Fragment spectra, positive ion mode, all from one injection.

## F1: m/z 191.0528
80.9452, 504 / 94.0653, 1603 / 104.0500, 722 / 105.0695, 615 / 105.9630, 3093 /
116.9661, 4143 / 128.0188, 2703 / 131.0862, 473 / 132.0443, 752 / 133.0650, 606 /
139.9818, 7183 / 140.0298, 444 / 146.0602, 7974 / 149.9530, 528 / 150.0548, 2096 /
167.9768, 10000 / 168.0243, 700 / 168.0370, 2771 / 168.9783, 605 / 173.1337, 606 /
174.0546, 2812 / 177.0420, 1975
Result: Reads as calcium adduct ion (CaC5H15N2OS+). Observed at 3.2 min.

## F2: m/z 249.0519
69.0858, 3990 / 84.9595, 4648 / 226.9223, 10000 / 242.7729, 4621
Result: Likely inorganic or metal-containing ion. Observed at 3.5 min.

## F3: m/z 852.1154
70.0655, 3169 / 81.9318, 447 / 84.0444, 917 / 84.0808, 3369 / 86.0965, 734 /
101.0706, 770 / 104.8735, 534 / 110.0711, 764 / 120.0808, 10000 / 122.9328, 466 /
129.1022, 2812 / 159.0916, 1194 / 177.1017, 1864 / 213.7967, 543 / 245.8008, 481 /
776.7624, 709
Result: By mass alone: 159.0916 C10H11N2+, 129.1022 C6H13N2O+, 120.0808 C8H10N+, 110.0711 C5H8N3+, 101.0706 C4H9N2O+, 86.0965 C5H12N+, 84.0808 C5H10N+, 84.0444 C4H6NO+, 70.0655 C4H8N+. Often a marker: 120.0808 (phenylalanine immonium), 84.0808 (lysine or pipecolate immonium), 70.0655 (proline immonium); isomers are possible. Observed at 4.1 min.

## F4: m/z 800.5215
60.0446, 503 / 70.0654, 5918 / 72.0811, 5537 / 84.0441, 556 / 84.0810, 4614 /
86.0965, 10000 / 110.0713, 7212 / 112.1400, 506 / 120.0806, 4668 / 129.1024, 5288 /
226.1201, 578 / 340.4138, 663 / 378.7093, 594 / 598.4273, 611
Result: By mass alone: 129.1024 C6H13N2O+, 120.0806 C8H10N+, 110.0713 C5H8N3+, 86.0965 C5H12N+, 84.0810 C5H10N+, 84.0441 C4H6NO+, 72.0811 C4H10N+, 70.0654 C4H8N+, 60.0446 C2H6NO+. Often a marker: 120.0806 (phenylalanine immonium), 110.0713 (histidine immonium), 86.0965 (leucine or isoleucine immonium); isomers are possible. Observed at 4.4 min.

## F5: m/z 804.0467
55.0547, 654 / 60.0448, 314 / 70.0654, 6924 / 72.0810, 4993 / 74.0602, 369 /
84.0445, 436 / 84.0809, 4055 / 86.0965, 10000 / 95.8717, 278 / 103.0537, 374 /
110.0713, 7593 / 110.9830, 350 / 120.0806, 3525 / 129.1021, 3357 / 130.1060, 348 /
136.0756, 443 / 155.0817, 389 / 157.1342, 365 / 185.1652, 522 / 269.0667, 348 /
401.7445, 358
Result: By mass alone: 129.1021 C6H13N2O+, 120.0806 C8H10N+, 110.0713 C5H8N3+, 86.0965 C5H12N+, 84.0809 C5H10N+, 72.0810 C4H10N+, 70.0654 C4H8N+, 55.0547 C4H7+. Often a marker: 120.0806 (phenylalanine immonium), 110.0713 (histidine immonium), 86.0965 (leucine or isoleucine immonium); isomers are possible. Observed at 4.5 min.

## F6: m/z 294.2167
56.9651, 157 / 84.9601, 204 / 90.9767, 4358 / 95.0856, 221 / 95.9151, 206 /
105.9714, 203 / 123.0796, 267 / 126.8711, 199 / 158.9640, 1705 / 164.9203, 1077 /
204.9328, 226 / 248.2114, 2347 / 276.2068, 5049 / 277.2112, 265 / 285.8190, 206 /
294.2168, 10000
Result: Precursor loses H2O to 276.2068, CH2O2 to 248.2114. Observed at 4.5 min.

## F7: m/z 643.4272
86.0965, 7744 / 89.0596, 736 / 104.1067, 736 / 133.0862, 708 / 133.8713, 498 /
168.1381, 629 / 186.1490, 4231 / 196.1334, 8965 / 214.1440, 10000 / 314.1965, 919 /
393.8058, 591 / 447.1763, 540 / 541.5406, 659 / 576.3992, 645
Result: Tentatively CCC1OC(=O)C(C(C)C)N(C)C(=O)C(C(C)C)OC(=O)C(C(C)C)N(C)C(=O)C(C(C)C)OC(=O)C(C(C)C)N(C)C1=O or a related isomer (C32H55N3O9, [M+NH4]+). Observed at 7.0 min.
Fragment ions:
- 86.0965 = C5H12N+
- 104.1067 = C5H14NO+
- 168.1381 = C10H18NO+
- 186.1490 = C10H20NO2+
- 196.1334 = C11H18NO2+
- 214.1440 = C11H20NO3+
- 314.1965 = C16H28NO5+
Chance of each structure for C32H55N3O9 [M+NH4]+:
- CCC1OC(=O)C(C(C)C)N(C)C(=O)C(C(C)C)OC(=O)C(C(C)C)N(C)C(=O)C(C(C)C)OC(=O)C(C(C)C)N(C)C1=O: 0.20
- enniatin B2, CC(C)C1NC(=O)C(C(C)C)OC(=O)C(C(C)C)N(C)C(=O)C(C(C)C)OC(=O)C(C(C)C)N(C)C(=O)C(C(C)C)OC1=O: 0.16
- enniatin K1, CCC1C(=O)OC(C(C)C)C(=O)N(C)C(C(C)C)C(=O)OC(C(C)C)C(=O)N(C)C(C(C)C)C(=O)OC(C(C)C)C(=O)N1C: 0.10
- not listed: 0.54

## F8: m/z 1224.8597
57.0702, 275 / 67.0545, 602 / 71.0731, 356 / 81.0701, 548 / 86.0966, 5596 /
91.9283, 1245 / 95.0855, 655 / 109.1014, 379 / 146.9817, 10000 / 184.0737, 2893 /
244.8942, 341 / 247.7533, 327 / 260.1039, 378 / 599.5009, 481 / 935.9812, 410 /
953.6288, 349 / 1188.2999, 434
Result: By mass alone: 95.0855 C7H11+, 86.0966 C5H12N+, 81.0701 C6H9+, 67.0545 C5H7+. Observed at 7.1 min.

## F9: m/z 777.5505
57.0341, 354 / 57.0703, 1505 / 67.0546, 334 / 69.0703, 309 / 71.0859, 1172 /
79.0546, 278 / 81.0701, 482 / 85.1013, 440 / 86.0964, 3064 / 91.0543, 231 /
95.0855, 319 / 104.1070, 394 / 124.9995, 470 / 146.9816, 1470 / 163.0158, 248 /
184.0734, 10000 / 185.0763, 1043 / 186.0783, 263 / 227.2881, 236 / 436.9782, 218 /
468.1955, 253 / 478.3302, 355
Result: By mass alone: 86.0964 C5H12N+, 71.0859 C5H11+, 57.0703 C4H9+. Observed at 7.3 min.

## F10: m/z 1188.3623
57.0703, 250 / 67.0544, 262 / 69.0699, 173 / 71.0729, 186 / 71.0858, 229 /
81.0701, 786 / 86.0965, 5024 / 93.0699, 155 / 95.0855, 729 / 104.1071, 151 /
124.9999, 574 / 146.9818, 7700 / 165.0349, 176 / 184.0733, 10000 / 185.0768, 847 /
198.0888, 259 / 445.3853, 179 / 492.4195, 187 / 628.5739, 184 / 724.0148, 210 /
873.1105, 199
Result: By mass alone: 95.0855 C7H11+, 86.0965 C5H12N+, 81.0701 C6H9+. Observed at 7.8 min.

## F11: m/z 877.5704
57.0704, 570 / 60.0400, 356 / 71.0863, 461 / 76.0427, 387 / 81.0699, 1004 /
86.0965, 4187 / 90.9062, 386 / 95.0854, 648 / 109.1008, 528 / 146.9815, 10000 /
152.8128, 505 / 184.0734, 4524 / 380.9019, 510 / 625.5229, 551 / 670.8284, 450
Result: By mass alone: 109.1008 C8H13+, 95.0854 C7H11+, 86.0965 C5H12N+, 81.0699 C6H9+, 57.0704 C4H9+. Observed at 8.0 min.

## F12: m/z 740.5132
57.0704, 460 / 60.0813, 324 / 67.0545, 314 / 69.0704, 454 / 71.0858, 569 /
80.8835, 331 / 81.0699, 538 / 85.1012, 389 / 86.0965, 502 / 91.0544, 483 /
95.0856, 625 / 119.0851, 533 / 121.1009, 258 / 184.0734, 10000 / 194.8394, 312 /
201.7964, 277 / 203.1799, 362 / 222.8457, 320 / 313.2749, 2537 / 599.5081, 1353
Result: By mass alone: 119.0851 C9H11+, 95.0856 C7H11+, 86.0965 C5H12N+, 81.0699 C6H9+, 71.0858 C5H11+. Observed at 9.0 min.

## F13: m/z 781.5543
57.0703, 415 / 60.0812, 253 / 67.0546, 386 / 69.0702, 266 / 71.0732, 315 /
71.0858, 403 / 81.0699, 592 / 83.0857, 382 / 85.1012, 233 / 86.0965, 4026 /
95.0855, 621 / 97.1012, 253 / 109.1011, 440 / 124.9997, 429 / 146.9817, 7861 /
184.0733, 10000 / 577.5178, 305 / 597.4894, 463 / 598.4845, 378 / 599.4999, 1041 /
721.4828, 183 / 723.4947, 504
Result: Ion formula probably C42H80NNaO8P+. The selected precursor is its M+1 isotope peak. Observed at 9.2 min.
